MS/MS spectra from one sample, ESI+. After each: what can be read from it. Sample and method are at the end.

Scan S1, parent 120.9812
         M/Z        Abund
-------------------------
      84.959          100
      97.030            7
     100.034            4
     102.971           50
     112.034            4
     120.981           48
Precursor loses H2O to 102.971, 2 H2O to 84.959. Eluted at 1.8 min.

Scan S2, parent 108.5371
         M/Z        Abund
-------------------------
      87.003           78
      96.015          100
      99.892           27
Reads as inorganic or metal-containing ion. A better scan would help confirm this. (p = 0.78). Eluted at 2.1 min.

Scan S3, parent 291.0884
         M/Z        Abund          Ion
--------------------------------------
     123.043           46 C7H7O2+ (C8H8O4 lost)
     139.039          100 C7H7O3+ (C8H8O3 lost)
     140.048            5
     143.043            5
     147.047            8
     161.060           10 C10H9O2+ (C5H6O4 lost)
     165.055           28 C9H9O3+ (C6H6O3 lost)
     169.047            7
     181.046            5
     240.903            5
     269.923            5
     273.071            8
     289.125            7
     291.086           62 C15H15O6+ precursor
Likely epicatechin, Oc1cc(O)c2c(c1)OC(c1ccc(O)c(O)c1)C(O)C2 (C15H14O6, [M+H]+). Class: Flavonoids. (p = 0.80). Eluted at 2.1 min.
Ranked candidates for C15H14O6 [M+H]+: epicatechin, Oc1cc(O)c2c(c1)OC(c1ccc(O)c(O)c1)C(O)C2, p=80% | something else, p=20%

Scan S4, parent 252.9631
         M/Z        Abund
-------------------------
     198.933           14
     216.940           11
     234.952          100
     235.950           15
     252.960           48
Reads as inorganic or metal-containing ion. (p = 0.80). Eluted at 2.0 min.

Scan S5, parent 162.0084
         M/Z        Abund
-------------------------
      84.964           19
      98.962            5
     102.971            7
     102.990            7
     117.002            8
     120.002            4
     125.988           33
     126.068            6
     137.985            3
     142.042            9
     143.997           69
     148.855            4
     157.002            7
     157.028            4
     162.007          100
Reads as iron adduct ion (FeC3H10N2O2+). (p = 0.95). Eluted at 1.9 min.

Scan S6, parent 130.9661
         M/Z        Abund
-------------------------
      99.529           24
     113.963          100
Reads as inorganic or metal-containing ion. A better scan would help confirm this. (p = 0.76). Eluted at 1.8 min.

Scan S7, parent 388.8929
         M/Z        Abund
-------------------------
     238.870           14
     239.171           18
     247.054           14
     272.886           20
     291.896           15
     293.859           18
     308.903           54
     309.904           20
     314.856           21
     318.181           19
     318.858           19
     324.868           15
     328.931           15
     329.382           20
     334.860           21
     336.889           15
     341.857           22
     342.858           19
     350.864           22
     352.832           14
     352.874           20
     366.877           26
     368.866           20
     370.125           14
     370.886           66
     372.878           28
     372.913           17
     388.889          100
Precursor loses 2 H2O to 352.874, 3 H2O to 334.860. Eluted at 1.8 min.

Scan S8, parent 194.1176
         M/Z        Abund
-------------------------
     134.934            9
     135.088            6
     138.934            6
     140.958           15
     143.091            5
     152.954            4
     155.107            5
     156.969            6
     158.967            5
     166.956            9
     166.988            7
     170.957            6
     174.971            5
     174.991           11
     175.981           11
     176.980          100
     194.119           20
The ion is C11H16NO2+. A better scan would help confirm this. Some main peaks are unassigned, so the spectrum may be mixed. Eluted at 1.8 min.

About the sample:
Mass spectrometer: maXis
Method: C18 reverse phase, ESI positive, maXis
Run type: blank
Project: Shiseido skin samples
Keywords: skin, beauty products
